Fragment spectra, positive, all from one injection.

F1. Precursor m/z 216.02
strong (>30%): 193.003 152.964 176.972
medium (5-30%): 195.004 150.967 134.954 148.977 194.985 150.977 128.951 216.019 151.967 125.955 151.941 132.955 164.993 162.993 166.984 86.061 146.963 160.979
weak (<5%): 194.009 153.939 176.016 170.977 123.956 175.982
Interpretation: Likely inorganic or metal-containing ion. RT 4.9 min.

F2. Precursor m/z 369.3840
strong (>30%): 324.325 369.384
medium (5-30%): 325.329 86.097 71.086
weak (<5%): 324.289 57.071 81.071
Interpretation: No confident formula. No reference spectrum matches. RT 4.9 min.

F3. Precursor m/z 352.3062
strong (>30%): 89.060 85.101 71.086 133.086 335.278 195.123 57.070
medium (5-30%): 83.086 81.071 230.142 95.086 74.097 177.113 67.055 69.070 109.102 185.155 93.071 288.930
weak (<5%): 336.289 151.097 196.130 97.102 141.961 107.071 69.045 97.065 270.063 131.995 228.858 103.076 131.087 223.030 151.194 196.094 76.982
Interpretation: No confident formula. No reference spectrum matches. RT 5.0 min.

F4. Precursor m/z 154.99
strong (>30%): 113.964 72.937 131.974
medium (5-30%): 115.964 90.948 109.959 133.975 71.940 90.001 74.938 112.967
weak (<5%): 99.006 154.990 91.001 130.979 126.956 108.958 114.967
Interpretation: Likely inorganic or metal-containing ion. RT 4.9 min.

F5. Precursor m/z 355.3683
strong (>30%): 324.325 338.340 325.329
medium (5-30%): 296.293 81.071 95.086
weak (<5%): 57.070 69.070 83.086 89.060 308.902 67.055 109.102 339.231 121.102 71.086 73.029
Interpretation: No confident formula. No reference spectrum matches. RT 5.0 min.

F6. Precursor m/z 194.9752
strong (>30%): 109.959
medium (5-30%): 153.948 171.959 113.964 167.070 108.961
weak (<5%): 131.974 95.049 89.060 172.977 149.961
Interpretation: Likely inorganic or metal-containing ion. RT 5.0 min.

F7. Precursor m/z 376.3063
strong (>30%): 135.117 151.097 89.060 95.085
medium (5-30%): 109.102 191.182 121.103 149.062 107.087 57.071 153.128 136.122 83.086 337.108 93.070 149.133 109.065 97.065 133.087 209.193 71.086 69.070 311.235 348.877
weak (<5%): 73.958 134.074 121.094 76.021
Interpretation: No confident formula. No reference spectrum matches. RT 4.9 min.

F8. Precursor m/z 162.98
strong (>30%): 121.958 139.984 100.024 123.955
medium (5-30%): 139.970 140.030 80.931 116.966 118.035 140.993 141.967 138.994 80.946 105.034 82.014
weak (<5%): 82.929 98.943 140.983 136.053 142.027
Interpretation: Likely inorganic or metal-containing ion. A better scan would help confirm this. RT 5.0 min.

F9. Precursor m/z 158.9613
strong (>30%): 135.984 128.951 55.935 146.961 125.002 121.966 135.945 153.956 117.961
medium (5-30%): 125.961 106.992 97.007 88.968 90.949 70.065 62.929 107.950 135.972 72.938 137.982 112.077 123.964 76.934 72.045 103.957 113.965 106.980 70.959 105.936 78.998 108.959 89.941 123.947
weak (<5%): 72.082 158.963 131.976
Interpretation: Likely inorganic or metal-containing ion. RT 5.0 min.

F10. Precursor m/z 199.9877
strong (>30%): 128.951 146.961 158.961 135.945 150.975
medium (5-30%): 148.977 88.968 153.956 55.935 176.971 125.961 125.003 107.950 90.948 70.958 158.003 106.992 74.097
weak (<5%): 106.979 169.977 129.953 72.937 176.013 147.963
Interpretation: Likely inorganic or metal-containing ion. RT 4.9 min.

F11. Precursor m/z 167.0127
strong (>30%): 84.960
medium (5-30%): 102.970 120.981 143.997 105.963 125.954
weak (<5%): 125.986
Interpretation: Likely inorganic or metal-containing ion. RT 4.9 min.

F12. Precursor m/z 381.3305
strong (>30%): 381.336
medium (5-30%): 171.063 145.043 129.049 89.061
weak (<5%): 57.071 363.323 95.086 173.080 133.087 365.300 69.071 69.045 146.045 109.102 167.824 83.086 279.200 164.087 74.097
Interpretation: No confident formula. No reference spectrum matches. RT 4.9 min.

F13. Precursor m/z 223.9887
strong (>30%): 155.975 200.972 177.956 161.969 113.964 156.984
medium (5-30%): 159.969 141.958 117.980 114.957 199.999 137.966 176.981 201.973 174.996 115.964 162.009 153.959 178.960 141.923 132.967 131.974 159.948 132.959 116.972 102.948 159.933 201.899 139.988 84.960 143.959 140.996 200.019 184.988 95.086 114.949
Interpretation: Likely inorganic or metal-containing ion. RT 5.0 min.

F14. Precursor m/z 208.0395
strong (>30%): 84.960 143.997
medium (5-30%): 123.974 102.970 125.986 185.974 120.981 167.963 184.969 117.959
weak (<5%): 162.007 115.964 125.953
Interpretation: Likely calcium adduct ion: CaC7H10N3O2+. RT 4.9 min.

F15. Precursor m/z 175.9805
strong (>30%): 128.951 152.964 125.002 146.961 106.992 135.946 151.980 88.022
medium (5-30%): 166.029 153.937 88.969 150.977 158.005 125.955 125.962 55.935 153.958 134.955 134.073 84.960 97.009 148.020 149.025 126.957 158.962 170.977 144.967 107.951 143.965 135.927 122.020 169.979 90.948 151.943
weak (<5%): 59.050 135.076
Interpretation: Likely inorganic or metal-containing ion. RT 5.0 min.

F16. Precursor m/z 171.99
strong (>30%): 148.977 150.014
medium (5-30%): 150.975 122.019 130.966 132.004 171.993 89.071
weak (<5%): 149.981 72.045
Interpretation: Likely iron adduct ion: FeC2H9N2O2Na+. RT 4.9 min.

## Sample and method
MS platform: Q Exactive
Preparation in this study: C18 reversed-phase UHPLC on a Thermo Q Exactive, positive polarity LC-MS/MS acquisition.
Sample: method: C18 RP-UHPLC, positive mode, Q Exactive; run type: pooled QC
Title: ONR HumanStudy
Keywords: Sleep
